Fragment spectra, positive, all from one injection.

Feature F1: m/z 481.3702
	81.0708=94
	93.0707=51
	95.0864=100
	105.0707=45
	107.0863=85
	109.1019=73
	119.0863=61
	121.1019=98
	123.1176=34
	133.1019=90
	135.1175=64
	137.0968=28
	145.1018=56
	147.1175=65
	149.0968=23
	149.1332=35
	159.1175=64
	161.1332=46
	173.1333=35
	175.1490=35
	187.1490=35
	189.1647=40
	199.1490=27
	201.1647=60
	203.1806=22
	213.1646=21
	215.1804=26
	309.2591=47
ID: By mass alone: 173.1333 C13H17+, 161.1332 C12H17+, 159.1175 C12H15+, 149.1332 C11H17+, 149.0968 C10H13O+, 137.0968 C9H13O+, 119.0863 C9H11+, 109.1019 C8H13+, 107.0863 C8H11+, 105.0707 C8H9+, 95.0864 C7H11+, 93.0707 C7H9+, 81.0708 C6H9+. RT 8.4 min.

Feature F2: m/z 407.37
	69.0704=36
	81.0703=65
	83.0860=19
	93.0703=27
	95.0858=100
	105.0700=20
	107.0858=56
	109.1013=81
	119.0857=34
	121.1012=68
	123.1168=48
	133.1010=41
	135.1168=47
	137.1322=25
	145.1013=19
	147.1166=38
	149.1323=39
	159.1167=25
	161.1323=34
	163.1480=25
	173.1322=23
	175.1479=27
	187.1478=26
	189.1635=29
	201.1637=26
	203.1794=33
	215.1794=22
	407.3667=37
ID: By mass alone: 173.1322 C13H17+, 163.1480 C12H19+, 161.1323 C12H17+, 159.1167 C12H15+, 149.1323 C11H17+, 137.1322 C10H17+, 119.0857 C9H11+, 109.1013 C8H13+, 107.0858 C8H11+, 105.0700 C8H9+, 95.0858 C7H11+, 93.0703 C7H9+, 83.0860 C6H11+, 81.0703 C6H9+, 69.0704 C5H9+. RT 8.5 min.

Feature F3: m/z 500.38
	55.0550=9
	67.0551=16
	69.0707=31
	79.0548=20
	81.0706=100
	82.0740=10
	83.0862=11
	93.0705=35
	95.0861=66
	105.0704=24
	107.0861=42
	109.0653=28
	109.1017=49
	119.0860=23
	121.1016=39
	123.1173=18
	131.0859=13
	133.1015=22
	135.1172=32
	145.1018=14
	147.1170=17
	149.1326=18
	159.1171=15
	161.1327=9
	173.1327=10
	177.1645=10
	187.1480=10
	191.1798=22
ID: Composition C32H51O4+; not identified further. What was isolated is the M+1 isotope of that ion. Estimated probability 0.92. RT 8.4 min.

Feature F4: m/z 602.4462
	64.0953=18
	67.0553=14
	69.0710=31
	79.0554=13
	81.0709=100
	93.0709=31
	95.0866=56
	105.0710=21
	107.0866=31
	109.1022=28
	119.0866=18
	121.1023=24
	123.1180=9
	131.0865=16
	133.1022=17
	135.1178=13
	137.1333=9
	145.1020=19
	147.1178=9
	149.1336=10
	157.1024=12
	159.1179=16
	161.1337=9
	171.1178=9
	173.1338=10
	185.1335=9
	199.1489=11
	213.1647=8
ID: By mass alone: 171.1178 C13H15+, 159.1179 C12H15+, 149.1336 C11H17+, 137.1333 C10H17+, 131.0865 C10H11+, 109.1022 C8H13+. RT 8.4 min.

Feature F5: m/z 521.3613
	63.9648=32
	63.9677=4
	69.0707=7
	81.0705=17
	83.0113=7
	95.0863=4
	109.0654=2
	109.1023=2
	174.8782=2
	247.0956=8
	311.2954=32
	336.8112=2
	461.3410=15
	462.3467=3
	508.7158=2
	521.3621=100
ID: By mass alone: 109.0654 C7H9O+, 95.0863 C7H11+, 81.0705 C6H9+, 69.0707 C5H9+. RT 8.4 min.

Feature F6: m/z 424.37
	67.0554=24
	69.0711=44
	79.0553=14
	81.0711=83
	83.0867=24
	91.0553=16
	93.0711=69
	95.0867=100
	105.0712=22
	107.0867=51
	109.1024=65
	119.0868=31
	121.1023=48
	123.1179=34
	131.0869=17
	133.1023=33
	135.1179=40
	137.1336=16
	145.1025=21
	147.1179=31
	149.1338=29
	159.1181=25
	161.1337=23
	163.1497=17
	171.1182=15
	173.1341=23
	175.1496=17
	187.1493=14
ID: By mass alone: 137.1336 C10H17+. RT 8.3 min.

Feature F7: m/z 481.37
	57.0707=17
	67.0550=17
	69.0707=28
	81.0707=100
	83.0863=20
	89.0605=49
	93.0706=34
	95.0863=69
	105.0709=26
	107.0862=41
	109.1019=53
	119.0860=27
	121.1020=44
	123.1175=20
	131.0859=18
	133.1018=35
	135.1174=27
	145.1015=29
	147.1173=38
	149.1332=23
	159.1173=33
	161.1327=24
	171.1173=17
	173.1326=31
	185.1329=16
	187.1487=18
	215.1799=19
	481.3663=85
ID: By mass alone: 173.1326 C13H17+, 171.1173 C13H15+, 161.1327 C12H17+, 159.1173 C12H15+, 149.1332 C11H17+, 131.0859 C10H11+, 119.0860 C9H11+, 109.1019 C8H13+, 107.0862 C8H11+, 105.0709 C8H9+, 95.0863 C7H11+, 93.0706 C7H9+, 89.0605 C4H9O2+, 83.0863 C6H11+, 81.0707 C6H9+, 69.0707 C5H9+, 67.0550 C5H7+, 57.0707 C4H9+. RT 8.4 min.

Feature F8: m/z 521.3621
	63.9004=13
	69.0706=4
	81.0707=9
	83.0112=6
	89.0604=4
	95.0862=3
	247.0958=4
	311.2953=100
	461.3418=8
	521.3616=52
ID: By mass alone: 81.0707 C6H9+. RT 8.3 min.

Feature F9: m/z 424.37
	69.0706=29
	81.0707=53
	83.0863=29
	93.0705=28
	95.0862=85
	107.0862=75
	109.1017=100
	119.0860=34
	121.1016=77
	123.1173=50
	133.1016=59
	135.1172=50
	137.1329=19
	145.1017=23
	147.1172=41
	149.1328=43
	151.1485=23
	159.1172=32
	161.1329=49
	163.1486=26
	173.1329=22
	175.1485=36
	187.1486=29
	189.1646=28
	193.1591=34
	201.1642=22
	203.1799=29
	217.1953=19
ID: By mass alone: 173.1329 C13H17+, 163.1486 C12H19+, 161.1329 C12H17+, 159.1172 C12H15+, 151.1485 C11H19+, 149.1328 C11H17+, 137.1329 C10H17+, 119.0860 C9H11+, 109.1017 C8H13+, 107.0862 C8H11+, 95.0862 C7H11+, 93.0705 C7H9+, 83.0863 C6H11+, 81.0707 C6H9+, 69.0706 C5H9+. RT 8.5 min.

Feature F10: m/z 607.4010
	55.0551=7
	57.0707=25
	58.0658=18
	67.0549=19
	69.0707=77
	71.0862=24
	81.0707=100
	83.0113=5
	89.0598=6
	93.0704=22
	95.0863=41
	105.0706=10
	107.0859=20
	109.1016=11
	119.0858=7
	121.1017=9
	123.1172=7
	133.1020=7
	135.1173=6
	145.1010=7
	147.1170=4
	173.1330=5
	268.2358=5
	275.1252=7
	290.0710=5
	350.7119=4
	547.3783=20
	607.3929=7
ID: By mass alone: 173.1330 C13H17+, 119.0858 C9H11+, 109.1016 C8H13+, 107.0859 C8H11+, 105.0706 C8H9+, 95.0863 C7H11+, 93.0704 C7H9+, 89.0598 C4H9O2+, 81.0707 C6H9+, 71.0862 C5H11+, 69.0707 C5H9+, 67.0549 C5H7+, 58.0658 C3H8N+, 57.0707 C4H9+, 55.0551 C4H7+. RT 8.5 min.

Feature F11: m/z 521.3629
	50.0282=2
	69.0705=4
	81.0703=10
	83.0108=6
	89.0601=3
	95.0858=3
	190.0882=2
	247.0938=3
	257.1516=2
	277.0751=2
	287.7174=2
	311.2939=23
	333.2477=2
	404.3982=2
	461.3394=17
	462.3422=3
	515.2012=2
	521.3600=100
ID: By mass alone: 95.0858 C7H11+, 89.0601 C4H9O2+, 81.0703 C6H9+, 69.0705 C5H9+. RT 8.5 min.

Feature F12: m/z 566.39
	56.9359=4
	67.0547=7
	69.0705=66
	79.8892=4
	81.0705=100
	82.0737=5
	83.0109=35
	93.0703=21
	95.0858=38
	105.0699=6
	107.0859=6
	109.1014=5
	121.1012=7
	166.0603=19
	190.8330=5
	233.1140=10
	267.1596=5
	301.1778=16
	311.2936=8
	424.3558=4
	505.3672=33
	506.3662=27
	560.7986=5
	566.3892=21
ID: By mass alone: 109.1014 C8H13+, 107.0859 C8H11+, 105.0699 C8H9+, 95.0858 C7H11+, 93.0703 C7H9+, 81.0705 C6H9+, 69.0705 C5H9+, 67.0547 C5H7+. RT 8.3 min.

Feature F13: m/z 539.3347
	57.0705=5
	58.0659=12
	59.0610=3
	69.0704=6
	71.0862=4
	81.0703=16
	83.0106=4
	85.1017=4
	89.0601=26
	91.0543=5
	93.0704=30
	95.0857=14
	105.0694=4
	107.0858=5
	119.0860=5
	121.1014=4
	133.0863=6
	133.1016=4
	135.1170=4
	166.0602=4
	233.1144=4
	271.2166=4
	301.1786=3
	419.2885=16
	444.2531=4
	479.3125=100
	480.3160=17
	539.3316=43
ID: By mass alone: 119.0860 C9H11+, 107.0858 C8H11+, 95.0857 C7H11+, 93.0704 C7H9+, 89.0601 C4H9O2+, 81.0703 C6H9+, 69.0704 C5H9+, 58.0659 C3H8N+, 57.0705 C4H9+. RT 8.3 min.

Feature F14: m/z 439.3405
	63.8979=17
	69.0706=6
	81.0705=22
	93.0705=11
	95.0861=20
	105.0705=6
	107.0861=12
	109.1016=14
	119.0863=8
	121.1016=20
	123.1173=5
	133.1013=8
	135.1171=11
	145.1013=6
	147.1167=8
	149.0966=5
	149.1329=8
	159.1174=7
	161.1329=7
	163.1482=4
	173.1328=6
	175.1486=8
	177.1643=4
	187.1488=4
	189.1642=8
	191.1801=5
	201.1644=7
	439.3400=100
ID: By mass alone: 173.1328 C13H17+, 163.1482 C12H19+, 161.1329 C12H17+, 159.1174 C12H15+, 149.1329 C11H17+, 149.0966 C10H13O+, 119.0863 C9H11+, 109.1016 C8H13+, 107.0861 C8H11+, 105.0705 C8H9+, 95.0861 C7H11+, 93.0705 C7H9+, 81.0705 C6H9+, 69.0706 C5H9+. RT 8.3 min.

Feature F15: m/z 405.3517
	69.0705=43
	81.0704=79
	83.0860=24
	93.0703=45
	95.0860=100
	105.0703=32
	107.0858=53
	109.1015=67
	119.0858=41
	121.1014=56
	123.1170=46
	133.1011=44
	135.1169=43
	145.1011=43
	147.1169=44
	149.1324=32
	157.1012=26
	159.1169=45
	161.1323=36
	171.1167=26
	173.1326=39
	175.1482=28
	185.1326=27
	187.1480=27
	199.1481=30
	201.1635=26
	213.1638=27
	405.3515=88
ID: By mass alone: 173.1326 C13H17+, 171.1167 C13H15+, 161.1323 C12H17+, 159.1169 C12H15+, 157.1012 C12H13+, 149.1324 C11H17+, 119.0858 C9H11+, 109.1015 C8H13+, 107.0858 C8H11+, 105.0703 C8H9+, 95.0860 C7H11+, 93.0703 C7H9+, 83.0860 C6H11+, 81.0704 C6H9+, 69.0705 C5H9+. RT 8.3 min.

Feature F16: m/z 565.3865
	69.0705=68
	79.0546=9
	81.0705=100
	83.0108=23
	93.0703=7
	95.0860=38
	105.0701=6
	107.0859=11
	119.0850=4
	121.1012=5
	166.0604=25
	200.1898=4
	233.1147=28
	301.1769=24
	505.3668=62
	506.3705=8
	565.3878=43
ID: By mass alone: 107.0859 C8H11+, 105.0701 C8H9+, 95.0860 C7H11+, 93.0703 C7H9+, 81.0705 C6H9+, 79.0546 C6H7+, 69.0705 C5H9+. RT 8.3 min.

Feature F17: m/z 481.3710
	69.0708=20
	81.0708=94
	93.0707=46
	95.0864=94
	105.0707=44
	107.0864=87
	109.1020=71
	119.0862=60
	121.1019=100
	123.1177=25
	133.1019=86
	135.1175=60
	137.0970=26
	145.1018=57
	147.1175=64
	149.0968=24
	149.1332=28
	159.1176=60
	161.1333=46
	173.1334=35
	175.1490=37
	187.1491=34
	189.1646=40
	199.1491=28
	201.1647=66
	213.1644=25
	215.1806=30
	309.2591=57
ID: By mass alone: 173.1334 C13H17+, 161.1333 C12H17+, 159.1176 C12H15+, 149.1332 C11H17+, 149.0968 C10H13O+, 137.0970 C9H13O+, 119.0862 C9H11+, 109.1020 C8H13+, 107.0864 C8H11+, 105.0707 C8H9+, 95.0864 C7H11+, 93.0707 C7H9+, 81.0708 C6H9+, 69.0708 C5H9+. RT 8.4 min.

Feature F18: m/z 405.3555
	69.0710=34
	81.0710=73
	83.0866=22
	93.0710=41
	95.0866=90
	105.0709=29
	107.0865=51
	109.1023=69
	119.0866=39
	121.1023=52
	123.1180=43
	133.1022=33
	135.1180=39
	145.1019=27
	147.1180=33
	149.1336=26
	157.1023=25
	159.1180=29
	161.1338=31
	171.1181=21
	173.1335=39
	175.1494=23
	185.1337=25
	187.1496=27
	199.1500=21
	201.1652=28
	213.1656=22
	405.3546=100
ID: By mass alone: 173.1335 C13H17+, 157.1023 C12H13+, 149.1336 C11H17+, 119.0866 C9H11+, 107.0865 C8H11+, 105.0709 C8H9+. RT 8.3 min.

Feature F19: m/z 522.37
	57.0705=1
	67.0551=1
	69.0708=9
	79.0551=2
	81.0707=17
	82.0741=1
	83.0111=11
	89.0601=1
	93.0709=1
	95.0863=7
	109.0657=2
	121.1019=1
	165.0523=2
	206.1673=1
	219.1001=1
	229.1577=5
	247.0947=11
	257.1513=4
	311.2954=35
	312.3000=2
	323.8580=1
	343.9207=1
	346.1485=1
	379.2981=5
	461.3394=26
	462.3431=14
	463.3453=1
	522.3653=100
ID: By mass alone: 109.0657 C7H9O+, 95.0863 C7H11+, 81.0707 C6H9+, 79.0551 C6H7+, 69.0708 C5H9+. RT 8.4 min.

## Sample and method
Organism: Euphorbiaceae
Acquired on: Q-Exactive Plus
Preparation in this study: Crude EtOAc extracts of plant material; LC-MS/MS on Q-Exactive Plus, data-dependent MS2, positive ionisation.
Setting: New Caledonia
Material: plant crude extract
Extract: ethyl acetate
Method: Q-Exactive Plus, ddMS2, positive mode
Project: New Caledonian Euphorbiaceae part2
